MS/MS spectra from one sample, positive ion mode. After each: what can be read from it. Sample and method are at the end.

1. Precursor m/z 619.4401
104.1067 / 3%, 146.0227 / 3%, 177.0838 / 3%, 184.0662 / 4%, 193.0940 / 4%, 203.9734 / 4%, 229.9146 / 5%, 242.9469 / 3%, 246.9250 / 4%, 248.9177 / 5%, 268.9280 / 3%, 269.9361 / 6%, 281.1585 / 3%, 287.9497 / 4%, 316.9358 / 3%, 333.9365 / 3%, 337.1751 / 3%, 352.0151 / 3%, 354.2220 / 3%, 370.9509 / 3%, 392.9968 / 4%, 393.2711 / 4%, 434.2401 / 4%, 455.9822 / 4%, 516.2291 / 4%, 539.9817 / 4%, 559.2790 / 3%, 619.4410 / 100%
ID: Ion formula probably C31H64NaO10+. Another ion of the same compound would help confirm this. Observed at 9.3 min.

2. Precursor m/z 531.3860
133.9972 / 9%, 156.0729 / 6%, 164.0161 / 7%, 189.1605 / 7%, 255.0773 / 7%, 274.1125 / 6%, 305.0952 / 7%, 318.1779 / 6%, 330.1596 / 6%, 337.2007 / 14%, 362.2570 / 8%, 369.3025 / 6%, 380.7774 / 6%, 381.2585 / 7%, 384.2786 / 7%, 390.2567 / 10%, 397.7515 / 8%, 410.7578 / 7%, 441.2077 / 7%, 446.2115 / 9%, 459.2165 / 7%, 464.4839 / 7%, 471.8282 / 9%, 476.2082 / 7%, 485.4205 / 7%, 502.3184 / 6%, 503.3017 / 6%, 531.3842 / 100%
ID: Ion formula probably C27H56NaO8+. Another ion of the same compound would help confirm this. Observed at 9.4 min.

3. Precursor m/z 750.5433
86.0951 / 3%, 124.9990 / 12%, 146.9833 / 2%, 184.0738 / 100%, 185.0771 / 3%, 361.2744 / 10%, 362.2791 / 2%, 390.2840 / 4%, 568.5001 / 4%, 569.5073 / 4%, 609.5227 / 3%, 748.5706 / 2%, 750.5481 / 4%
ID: C43H77NO7P+; most likely C43H76NO7P as [M+H]+. No structure assigned. Likely class: Glycerophospholipids. Observed at 9.5 min.
Assigned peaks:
124.9990 C2H6O4P+
184.0738 C5H15NO4P+
361.2744 C23H37O3+
750.5481 C43H77NO7P+ precursor

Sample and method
MS platform: maXis 4G
Run type: blank
Project: Nobel twin study blood plasma
